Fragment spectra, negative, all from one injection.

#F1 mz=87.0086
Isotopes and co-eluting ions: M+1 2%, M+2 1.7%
87.0086 (100, C3H3O3- (precursor)), 43.0189 (6, C2H3O-), 41.0032 (2, C2HO-)
Assignment: Composition C3H3O3-; not identified further. Observed at 74 s. CE 30.

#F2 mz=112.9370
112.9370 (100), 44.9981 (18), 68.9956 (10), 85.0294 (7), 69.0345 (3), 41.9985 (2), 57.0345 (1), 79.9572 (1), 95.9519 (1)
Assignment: No formula scored well. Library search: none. Observed at 71 s. CE 30.

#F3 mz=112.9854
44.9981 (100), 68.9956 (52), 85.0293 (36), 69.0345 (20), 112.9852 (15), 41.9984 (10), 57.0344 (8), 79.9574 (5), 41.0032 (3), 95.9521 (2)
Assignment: C2F3O2-; most likely C2HF3O2 as [M-H]-. No structure assigned. The spectrum may be mixed. Observed at 71 s. CE 30.

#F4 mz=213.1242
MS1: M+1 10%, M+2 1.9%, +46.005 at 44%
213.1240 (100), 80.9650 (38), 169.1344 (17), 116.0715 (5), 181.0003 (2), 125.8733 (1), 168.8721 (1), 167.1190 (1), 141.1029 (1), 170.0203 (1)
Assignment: Composition C10H17N2O3-; not identified further. Observed at 72 s. CE 30.

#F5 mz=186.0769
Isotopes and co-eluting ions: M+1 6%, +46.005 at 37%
186.0768 (100, C8H12NO4- (precursor)), 142.0871 (18, C7H12NO2-), 43.0189 (14, C2H3O-), 102.9484 (12), 114.0923 (7, C6H12NO-), 142.0511 (5, C6H8NO3-), 84.0451 (4, C4H6NO-), 82.0298 (4, C4H4NO-), 126.9358 (3), 114.0559 (3, C5H8NO2-), 58.0297 (2, C2H4NO-), 100.0406 (2, C4H6NO2-), 139.8718 (2), 126.0207 (2), 87.9358 (2)
Assignment: C8H12NO4-; most likely C8H13NO4 as [M-H]-. No structure assigned. Observed at 70 s. CE 30.

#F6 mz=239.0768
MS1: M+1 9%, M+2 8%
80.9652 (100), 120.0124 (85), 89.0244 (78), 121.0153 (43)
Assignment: Tentative composition C8H15O8-. A better scan would help confirm this. Observed at 73 s. CE 30.

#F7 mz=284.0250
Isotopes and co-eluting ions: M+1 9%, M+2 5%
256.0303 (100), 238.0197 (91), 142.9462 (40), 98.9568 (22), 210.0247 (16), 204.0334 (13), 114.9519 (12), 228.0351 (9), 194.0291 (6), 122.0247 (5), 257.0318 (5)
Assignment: Losses from the precursor: CO to 256.0303, CH2O2 to 238.0197, C2H2O3 to 210.0247. No formula scored well. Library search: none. Observed at 70 s. CE 30.

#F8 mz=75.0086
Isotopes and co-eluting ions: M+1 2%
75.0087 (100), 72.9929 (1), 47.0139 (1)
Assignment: Composition C2H3O3-; not identified further. A better scan would help confirm this. Observed at 71 s. CE 30.

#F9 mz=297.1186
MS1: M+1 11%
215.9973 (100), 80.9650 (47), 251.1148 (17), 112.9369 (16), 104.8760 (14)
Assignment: Composition C11H21O9-; not identified further. A better scan would help confirm this. Some main peaks are unassigned, so the spectrum may be mixed. Observed at 73 s. CE 30.

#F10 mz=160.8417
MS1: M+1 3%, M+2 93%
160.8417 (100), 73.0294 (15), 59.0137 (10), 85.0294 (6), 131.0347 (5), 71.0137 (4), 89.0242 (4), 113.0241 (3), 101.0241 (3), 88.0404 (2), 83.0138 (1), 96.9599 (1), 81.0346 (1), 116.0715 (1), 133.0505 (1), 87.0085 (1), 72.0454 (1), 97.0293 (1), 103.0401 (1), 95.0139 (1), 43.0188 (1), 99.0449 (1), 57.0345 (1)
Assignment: No formula scored well. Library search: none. Observed at 76 s. CE 30.

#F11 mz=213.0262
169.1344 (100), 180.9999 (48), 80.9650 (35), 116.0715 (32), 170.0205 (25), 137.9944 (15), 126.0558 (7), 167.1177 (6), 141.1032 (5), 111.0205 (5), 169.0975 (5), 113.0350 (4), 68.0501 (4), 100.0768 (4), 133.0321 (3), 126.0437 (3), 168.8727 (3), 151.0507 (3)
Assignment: Composition C6H5N4O5-; not identified further. Another ion of the same compound would help confirm this. The spectrum may be mixed. Observed at 70 s. CE 30.

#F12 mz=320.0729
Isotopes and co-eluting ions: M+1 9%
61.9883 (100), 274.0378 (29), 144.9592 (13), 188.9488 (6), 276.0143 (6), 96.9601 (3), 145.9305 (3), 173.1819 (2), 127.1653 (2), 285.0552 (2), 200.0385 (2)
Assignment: Formula candidates: C10H14N3O9- (30% of fragment height). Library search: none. Observed at 72 s. CE 30.

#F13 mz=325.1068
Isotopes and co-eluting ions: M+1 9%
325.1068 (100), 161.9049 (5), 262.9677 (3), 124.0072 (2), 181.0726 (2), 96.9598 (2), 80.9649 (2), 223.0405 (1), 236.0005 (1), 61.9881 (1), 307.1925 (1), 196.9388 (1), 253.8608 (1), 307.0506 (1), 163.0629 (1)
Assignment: Composition C11H21N2O7S-; not identified further. A better scan would help confirm this. Observed at 70 s. CE 30.

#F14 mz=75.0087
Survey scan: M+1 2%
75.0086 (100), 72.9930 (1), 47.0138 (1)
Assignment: Composition C2H3O3-; not identified further. A better scan would help confirm this. Observed at 76 s. CE 30.

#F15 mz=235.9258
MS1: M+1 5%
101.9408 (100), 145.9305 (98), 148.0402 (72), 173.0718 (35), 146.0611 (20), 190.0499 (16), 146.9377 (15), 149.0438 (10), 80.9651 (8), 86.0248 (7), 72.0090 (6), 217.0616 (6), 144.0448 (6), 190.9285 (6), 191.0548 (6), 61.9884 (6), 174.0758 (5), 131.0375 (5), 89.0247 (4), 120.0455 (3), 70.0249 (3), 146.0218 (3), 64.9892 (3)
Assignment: Likely inorganic or metal-containing ion. A better scan would help confirm this. Observed at 71 s. CE 30.

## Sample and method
Source: Mus musculus
Acquired on: Thermo Orbitrap Exploris 120
Study design: Young mice were gavaged with sodium fluoride at low or high dose or with saline for 8 weeks to test how fluoride affects the intestinal barrier and gut microbiota. Ileal contents were profiled by untargeted metabolomics to link metabolite changes to barrier and cytoskeleton effects.
This injection: strain: C57BL/6J; extract: 80% methanol-water; material: ileal contents; time: 8 weeks; treatment: sodium fluoride (gavage); dose: 24 mg/kg
Data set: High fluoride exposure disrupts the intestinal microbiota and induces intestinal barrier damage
